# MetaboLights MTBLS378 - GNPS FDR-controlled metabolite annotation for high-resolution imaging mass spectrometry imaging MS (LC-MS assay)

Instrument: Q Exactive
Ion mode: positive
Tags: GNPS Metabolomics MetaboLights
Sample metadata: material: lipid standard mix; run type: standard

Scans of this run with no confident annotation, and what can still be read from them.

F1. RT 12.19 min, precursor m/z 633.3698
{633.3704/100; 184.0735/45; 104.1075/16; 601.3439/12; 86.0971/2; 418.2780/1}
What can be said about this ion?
Neutral losses: CH4O to 601.3439. Low-mass fragments fit 104.1075 C5H14NO+. Candidate ion formulas, none certain: C41H49N2O4+ 0.11.

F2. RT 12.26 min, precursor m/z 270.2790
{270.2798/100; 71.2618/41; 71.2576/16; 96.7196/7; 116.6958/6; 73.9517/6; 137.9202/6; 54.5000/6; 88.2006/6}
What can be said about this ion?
Composition C17H36NO+; not identified further. This scan alone may not settle the call.

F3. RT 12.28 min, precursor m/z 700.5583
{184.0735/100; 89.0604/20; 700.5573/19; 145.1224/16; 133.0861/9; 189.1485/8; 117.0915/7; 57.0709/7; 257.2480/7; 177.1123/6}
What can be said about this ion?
Low-mass fragments fit 145.1224 C8H17O2+, 133.0861 C6H13O3+, 117.0915 C6H13O2+, 89.0604 C4H9O2+.

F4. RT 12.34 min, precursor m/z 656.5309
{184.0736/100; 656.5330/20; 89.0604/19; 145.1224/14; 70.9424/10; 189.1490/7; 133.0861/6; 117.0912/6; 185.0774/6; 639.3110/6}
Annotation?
Low-mass fragments fit 145.1224 C8H17O2+, 133.0861 C6H13O3+, 117.0912 C6H13O2+, 89.0604 C4H9O2+.

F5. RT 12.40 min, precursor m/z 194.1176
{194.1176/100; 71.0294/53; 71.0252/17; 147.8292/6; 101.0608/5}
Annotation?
Best ion formula, uncertain: C11H16NO2+.

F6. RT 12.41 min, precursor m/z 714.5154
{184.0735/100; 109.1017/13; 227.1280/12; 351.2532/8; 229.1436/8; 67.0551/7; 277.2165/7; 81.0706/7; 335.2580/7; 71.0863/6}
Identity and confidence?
Low-mass fragments fit 109.1017 C8H13+, 81.0706 C6H9+, 71.0863 C5H11+.

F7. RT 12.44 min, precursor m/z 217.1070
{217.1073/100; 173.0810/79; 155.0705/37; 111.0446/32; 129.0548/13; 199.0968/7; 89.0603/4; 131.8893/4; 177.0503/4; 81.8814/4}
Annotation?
[M+H]+ of C10H16O5; best candidate, uncertain: Lactone G (AA-DEG), O=C1CCCCC(=O)OCCOCCO1. This scan alone may not settle the call.
Ranked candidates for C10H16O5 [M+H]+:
- Lactone G (AA-DEG), O=C1CCCCC(=O)OCCOCCO1, p=0.58
- something else, p=0.42
Assigned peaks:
- 217.1073: C10H17O5+ precursor
- 199.0968: C10H15O4+ (H2O lost)
- 173.0810: C8H13O4+ (C2H4O lost)
- 155.0705: C8H11O3+ (C2H6O2 lost)
- 129.0548: C6H9O3+ (C4H8O2 lost)
- 111.0446: C6H7O2+ (C4H10O3 lost)
- 89.0603: C4H9O2+ (C6H8O3 lost)

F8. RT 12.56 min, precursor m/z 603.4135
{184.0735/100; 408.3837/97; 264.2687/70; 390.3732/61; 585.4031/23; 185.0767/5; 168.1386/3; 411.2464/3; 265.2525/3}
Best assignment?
Neutral losses: H2O to 585.4031. Candidate ion formulas, none certain: C36H56N2NaO4+ 0.29.

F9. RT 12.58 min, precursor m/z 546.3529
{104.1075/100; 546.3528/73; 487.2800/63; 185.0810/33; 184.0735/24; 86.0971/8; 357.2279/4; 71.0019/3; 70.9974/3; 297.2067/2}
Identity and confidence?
Best ion formula, uncertain: C26H54NNaO7P+. Likely class: Glycerophospholipids.
Assigned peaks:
- 546.3528: C26H54NNaO7P+ precursor
- 487.2800: C23H45NaO7P+ (C3H9N lost)
- 185.0810: C9H13O4+
- 104.1075: C5H14NO+
- 86.0971: C5H12N+

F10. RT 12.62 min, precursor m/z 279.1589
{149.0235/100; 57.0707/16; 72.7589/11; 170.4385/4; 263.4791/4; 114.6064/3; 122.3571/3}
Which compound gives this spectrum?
Likely formula C16H22O4 ([M+H]+, ion C16H23O4+). Likely class: Benzene and substituted derivatives. This scan alone may not settle the call.
Ranked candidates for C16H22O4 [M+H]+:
- Dibutyl phthalate, CCCCOC(=O)c1ccccc1C(=O)OCCCC, p=0.30
- Diisobutyl phthalate, CC(C)COC(=O)c1ccccc1C(=O)OCC(C)C, p=0.13
- MEHP, CCCCC(CC)COC(=O)c1ccccc1C(=O)O, p=0.06
- Octyl hydrogen phthalate, CCCCCCCCOC(=O)c1ccccc1C(=O)O, p=0.03
- something else, p=0.48
Assigned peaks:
- 149.0235: C8H5O3+ (C8H18O lost)
- 57.0707: C4H9+

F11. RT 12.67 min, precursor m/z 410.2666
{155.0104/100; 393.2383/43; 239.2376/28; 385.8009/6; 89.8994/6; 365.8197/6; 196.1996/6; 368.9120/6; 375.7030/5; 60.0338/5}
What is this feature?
Best ion formula, uncertain: C19H41NO6P+. This ion alone may not settle the call.
Assigned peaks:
- 239.2376: C16H31O+ (C3H10NO5P lost)
- 155.0104: C3H8O5P+

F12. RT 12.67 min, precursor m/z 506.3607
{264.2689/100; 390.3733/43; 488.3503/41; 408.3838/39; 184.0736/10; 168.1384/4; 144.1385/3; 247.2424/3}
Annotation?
Probably CerP 26:1;O2, C26H52NO6P, as [M+H]+.
Assigned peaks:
- 488.3503: C26H51NO5P+ (H2O lost)
- 408.3838: C26H50NO2+ (H3PO4 lost)
- 264.2689: C18H34N+

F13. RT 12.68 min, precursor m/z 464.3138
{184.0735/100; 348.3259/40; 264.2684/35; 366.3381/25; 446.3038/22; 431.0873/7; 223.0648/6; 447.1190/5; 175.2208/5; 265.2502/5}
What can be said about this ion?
A weak lead: CerP 23:1;O2, C23H46NO6P, [M+H]+.
Assigned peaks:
- 446.3038: C23H45NO5P+ (H2O lost)
- 366.3381: C23H44NO2+ (H3PO4 lost)
- 264.2684: C18H34N+

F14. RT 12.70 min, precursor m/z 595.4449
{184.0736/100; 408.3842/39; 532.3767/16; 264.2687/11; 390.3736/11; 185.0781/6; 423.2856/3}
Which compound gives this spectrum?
Best ion formula, uncertain: C30H64N2O7P+.
Assigned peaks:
- 532.3767: C28H55NO6P+ (C2H9NO lost)
- 408.3842: C26H50NO2+ (C4H14NO5P lost)
- 264.2687: C18H34N+

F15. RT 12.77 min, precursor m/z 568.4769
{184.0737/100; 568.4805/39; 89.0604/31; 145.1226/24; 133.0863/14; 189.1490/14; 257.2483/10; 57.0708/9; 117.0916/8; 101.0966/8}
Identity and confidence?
Low-mass fragments fit 145.1226 C8H17O2+, 133.0863 C6H13O3+, 117.0916 C6H13O2+, 101.0966 C6H13O+, 89.0604 C4H9O2+.

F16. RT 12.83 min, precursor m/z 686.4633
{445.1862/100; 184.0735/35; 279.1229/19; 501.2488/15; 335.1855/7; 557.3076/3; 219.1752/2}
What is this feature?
Candidate ion formulas, none certain: C40H64NO8+ 0.89. The first would be C40H63NO8 as [M+H]+. Assuming C40H64NO8+: fragments: 501.2488 C28H37O8+, 445.1862 C24H29O8+, 335.1855 C19H27O5+, 279.1229 C15H19O5+.

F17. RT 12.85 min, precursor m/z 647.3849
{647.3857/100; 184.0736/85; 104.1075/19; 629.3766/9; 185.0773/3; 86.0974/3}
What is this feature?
Neutral losses: H2O to 629.3766. Low-mass fragments fit 104.1075 C5H14NO+.

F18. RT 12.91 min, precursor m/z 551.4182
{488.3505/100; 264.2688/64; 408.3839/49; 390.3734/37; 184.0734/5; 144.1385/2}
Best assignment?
Best ion formula, uncertain: C28H60N2O6P+.
Ranked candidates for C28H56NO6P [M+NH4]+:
- CCCCCCCCCCCCCC=CC(O)C(COP(=O)(O)OCC)NC(=O)CCCCCCC (in silico), p=0.09
- something else, p=0.91
Assigned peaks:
- 488.3505: C26H51NO5P+ (C2H9NO lost)
- 408.3839: C26H50NO2+ (C2H10NO4P lost)
- 390.3734: C26H48NO+ (C2H12NO5P lost)
- 264.2688: C18H34N+

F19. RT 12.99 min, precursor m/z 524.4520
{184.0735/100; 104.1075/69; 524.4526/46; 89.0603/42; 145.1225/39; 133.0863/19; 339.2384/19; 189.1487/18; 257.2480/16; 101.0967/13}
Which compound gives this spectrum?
Low-mass fragments fit 145.1225 C8H17O2+, 133.0863 C6H13O3+, 104.1075 C5H14NO+, 101.0967 C6H13O+, 89.0603 C4H9O2+.

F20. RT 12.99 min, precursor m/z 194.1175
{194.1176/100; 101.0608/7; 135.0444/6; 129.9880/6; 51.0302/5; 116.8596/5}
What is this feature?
Best ion formula, uncertain: C11H16NO2+.

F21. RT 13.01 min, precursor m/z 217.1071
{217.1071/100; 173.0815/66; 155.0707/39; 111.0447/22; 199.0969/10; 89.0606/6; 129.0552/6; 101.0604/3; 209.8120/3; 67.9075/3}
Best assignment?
[M+H]+ of C10H16O5; best candidate, uncertain: Lactone G (AA-DEG), O=C1CCCCC(=O)OCCOCCO1. This scan alone may not settle the call.
Ranked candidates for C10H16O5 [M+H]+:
- Lactone G (AA-DEG), O=C1CCCCC(=O)OCCOCCO1, p=0.58
- something else, p=0.42
Assigned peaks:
- 217.1071: C10H17O5+ precursor
- 199.0969: C10H15O4+ (H2O lost)
- 173.0815: C8H13O4+ (C2H4O lost)
- 155.0707: C8H11O3+ (C2H6O2 lost)
- 129.0552: C6H9O3+ (C4H8O2 lost)
- 111.0447: C6H7O2+ (C4H10O3 lost)
- 101.0604: C5H9O2+ (C5H8O3 lost)
- 89.0606: C4H9O2+ (C6H8O3 lost)

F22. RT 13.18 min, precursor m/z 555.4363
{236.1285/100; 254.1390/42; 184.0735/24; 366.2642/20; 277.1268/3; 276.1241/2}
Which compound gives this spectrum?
Candidate ion formulas, none certain: C31H59N2O6+ 0.65. Assuming C31H59N2O6+: peaks explained: 366.2642 C21H36NO4+, 254.1390 C13H20NO4+, 236.1285 C13H18NO3+.

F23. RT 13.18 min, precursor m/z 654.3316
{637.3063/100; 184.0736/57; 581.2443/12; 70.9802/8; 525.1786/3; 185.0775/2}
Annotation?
Best ion formula, uncertain: C33H54NO8P2+. This scan alone may not settle the call.
Assigned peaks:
- 637.3063: C33H51O8P2+ (NH3 lost)
- 581.2443: C29H43O8P2+ (C4H11N lost)

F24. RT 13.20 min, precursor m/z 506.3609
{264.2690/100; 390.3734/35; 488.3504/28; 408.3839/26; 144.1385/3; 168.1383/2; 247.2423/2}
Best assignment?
Probably CerP 26:1;O2, C26H52NO6P, as [M+H]+.
Assigned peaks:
- 488.3504: C26H51NO5P+ (H2O lost)
- 408.3839: C26H50NO2+ (H3PO4 lost)
- 264.2690: C18H34N+

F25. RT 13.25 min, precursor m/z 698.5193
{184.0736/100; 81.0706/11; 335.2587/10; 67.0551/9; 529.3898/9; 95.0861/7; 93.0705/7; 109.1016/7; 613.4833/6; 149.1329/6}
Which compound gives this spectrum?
Low-mass fragments fit 149.1329 C11H17+, 109.1016 C8H13+, 95.0861 C7H11+, 93.0705 C7H9+, 81.0706 C6H9+.

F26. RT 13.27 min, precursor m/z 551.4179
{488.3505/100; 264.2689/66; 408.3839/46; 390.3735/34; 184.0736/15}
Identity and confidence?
Best ion formula, uncertain: C28H60N2O6P+.
Ranked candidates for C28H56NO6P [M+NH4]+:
- CCCCCCCCCCCCCC=CC(O)C(COP(=O)(O)OCC)NC(=O)CCCCCCC (in silico), p=0.09
- something else, p=0.91
Assigned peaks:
- 488.3505: C26H51NO5P+ (C2H9NO lost)
- 408.3839: C26H50NO2+ (C2H10NO4P lost)
- 390.3735: C26H48NO+ (C2H12NO5P lost)
- 264.2689: C18H34N+

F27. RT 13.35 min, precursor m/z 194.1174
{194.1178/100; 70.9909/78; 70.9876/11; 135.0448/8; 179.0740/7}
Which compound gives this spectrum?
Best ion formula, uncertain: C11H16NO2+.

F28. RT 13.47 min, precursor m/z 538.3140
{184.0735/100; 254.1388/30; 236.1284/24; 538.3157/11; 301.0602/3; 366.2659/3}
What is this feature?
Candidate ion formulas, none certain: C25H49NO9P+ 0.67. The first would be C25H48NO9P as [M+H]+. Assuming C25H49NO9P+: assigned ions: 254.1388 C13H20NO4+, 236.1284 C13H18NO3+.

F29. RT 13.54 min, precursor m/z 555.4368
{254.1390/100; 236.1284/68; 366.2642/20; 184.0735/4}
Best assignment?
Candidate ion formulas, none certain: C31H59N2O6+ 0.76. Assuming C31H59N2O6+: peaks explained: 366.2642 C21H36NO4+, 254.1390 C13H20NO4+, 236.1284 C13H18NO3+.

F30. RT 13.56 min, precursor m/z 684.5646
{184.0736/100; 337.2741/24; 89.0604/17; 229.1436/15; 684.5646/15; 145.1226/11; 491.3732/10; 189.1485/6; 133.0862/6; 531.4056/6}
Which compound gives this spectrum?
Low-mass fragments fit 145.1226 C8H17O2+, 133.0862 C6H13O3+, 89.0604 C4H9O2+.
